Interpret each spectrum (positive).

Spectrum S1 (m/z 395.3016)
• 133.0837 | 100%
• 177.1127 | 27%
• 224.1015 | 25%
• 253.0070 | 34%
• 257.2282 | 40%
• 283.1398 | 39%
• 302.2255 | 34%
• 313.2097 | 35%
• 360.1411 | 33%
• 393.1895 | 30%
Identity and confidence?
The ion is C20H43O7+. This ion alone may not settle the call. Much of the strong signal is not assigned to this ion. RT 5.2 min.

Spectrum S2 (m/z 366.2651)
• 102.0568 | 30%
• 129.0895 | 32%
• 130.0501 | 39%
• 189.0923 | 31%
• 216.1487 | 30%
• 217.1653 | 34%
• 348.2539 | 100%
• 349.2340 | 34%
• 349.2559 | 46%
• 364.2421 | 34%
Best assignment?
Neutral losses: H2O to 348.2539. By mass alone: 102.0568 C4H8NO2+. No formula scored well. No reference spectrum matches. RT 5.0 min.

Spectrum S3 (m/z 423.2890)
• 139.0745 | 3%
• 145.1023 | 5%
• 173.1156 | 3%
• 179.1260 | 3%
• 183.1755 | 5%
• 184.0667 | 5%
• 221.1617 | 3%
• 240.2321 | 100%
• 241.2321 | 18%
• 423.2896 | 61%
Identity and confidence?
[M+H]+ of C20H42N2O5S; probably CCCCCCCCCCCC(=O)NCCC[N+](C)(C)CC(O)CS(=O)(=O)[O-] or a near isomer. Class: Fatty Acyls. Confidence 0.73. RT 4.6 min.
Peak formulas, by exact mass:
m/z 145.1023 C11H13+
m/z 183.1755 C12H23O+
m/z 240.2321 C15H30NO+
m/z 423.2896 C20H43N2O5S+ precursor
Structure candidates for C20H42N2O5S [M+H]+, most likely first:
CCCCCCCCCCCC(=O)NCCC[N+](C)(C)CC(O)CS(=O)(=O)[O-] (73%)
not listed (27%)

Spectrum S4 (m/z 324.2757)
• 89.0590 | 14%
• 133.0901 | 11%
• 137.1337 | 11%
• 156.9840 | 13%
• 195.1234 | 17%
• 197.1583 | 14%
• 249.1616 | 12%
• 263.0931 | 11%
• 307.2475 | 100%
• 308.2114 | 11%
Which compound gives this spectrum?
[M+NH4]+ of C16H34O5, probably CCCCCCCCOCCOCCOCCOCCO. Confidence 0.72. RT 5.2 min.
Peak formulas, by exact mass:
m/z 89.0590 C4H9O2+
m/z 137.1337 C10H17+
m/z 195.1234 C8H19O5+
m/z 307.2475 C16H35O5+ (NH3 lost)
Structure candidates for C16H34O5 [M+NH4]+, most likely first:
CCCCCCCCOCCOCCOCCOCCO (72%)
not listed (28%)

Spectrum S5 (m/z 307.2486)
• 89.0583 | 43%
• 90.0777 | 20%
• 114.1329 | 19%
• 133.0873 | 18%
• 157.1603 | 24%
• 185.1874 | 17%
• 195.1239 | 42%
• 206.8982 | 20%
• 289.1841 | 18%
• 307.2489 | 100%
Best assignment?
Ion formula probably C16H35O5+. A better scan would help confirm this. RT 5.2 min.

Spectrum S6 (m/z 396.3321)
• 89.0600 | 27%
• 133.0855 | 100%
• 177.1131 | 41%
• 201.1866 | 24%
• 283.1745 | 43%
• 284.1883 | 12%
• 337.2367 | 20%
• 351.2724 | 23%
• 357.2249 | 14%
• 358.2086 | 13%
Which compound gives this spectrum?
Neutral losses: C2H7N to 351.2724. By mass alone: 89.0600 C4H9O2+. Often a marker: 89.0600 (polyethylene glycol unit); isomers are possible. No formula scored well. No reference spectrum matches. RT 5.2 min.

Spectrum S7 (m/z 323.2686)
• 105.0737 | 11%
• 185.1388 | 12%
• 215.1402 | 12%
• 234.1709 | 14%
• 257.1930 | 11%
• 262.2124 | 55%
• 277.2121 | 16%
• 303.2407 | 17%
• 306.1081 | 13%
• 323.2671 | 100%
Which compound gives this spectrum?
The ion is C17H36N2NaO2+. This ion alone may not settle the call. RT 4.7 min.

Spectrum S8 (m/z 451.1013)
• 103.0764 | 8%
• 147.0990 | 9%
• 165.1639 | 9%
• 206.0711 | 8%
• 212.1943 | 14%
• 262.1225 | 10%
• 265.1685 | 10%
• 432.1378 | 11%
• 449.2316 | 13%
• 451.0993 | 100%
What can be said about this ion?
The ion is C22H20NaO9+. This ion alone may not settle the call. RT 5.1 min.

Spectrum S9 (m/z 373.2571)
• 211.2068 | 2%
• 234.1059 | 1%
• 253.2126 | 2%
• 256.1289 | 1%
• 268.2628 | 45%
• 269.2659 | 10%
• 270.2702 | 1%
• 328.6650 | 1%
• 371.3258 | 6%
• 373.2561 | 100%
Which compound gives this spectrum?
The ion is C18H38NaO6+. This ion alone may not settle the call. RT 5.2 min.

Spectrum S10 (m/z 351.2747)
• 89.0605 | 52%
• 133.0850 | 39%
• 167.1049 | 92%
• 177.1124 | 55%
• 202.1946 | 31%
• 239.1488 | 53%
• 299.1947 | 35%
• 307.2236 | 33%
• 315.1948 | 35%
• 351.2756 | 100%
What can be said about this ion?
The ion is C18H39O6+. This ion alone may not settle the call. RT 5.2 min.

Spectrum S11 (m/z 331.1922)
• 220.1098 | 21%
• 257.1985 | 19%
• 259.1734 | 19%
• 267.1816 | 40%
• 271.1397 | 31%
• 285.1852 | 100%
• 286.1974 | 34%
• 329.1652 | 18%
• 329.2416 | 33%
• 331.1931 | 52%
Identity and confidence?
Ion formula probably C20H27O4+. A better scan would help confirm this. Much of the strong signal is not assigned to this ion. RT 4.7 min.

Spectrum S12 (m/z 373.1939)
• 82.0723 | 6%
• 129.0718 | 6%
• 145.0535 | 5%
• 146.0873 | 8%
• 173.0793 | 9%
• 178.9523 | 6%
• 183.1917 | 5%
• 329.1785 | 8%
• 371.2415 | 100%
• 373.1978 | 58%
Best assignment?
The ion is C20H30NaO5+. This ion alone may not settle the call. Much of the strong signal is not assigned to this ion. RT 4.6 min.

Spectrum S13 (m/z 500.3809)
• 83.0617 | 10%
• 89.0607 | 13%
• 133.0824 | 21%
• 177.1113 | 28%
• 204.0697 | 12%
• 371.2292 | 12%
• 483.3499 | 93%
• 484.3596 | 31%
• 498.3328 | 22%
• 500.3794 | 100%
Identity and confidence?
Ion formula probably C24H54NO9+. The call may need more than this one scan. Confidence 0.69. RT 5.3 min.
Peak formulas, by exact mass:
m/z 89.0607 C4H9O2+
m/z 177.1113 C8H17O4+
m/z 371.2292 C16H35O9+
m/z 483.3499 C24H51O9+ (NH3 lost)
m/z 500.3794 C24H54NO9+ precursor
Structure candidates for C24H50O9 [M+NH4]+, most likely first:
CCCCCCCCOCCOCCOCCOCCOCCOCCOCCOCCO (30%)
CCCCC(CC)COCCOCCOCCOCCOCCOCCOCCOCCO (6%)
not listed (64%)

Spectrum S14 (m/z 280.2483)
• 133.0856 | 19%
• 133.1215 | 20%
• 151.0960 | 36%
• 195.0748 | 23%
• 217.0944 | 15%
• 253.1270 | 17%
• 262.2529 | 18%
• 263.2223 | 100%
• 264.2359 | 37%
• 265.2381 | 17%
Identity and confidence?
Neutral losses: NH3 to 263.2223. By mass alone: 133.1215 C7H17O2+. No formula scored well. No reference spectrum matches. RT 5.1 min.

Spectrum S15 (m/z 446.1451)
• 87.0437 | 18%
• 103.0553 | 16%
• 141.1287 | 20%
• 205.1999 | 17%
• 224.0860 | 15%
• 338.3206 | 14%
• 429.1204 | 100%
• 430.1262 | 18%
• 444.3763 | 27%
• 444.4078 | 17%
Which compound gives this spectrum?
Ion formula probably C22H24NO9+. A better scan would help confirm this. RT 5.1 min.

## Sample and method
Organism or sample type: Homo sapiens
Instrument: maXis
Preparation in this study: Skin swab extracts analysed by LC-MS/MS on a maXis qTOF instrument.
This injection: material: skin swab extract
Data set: skin swabs
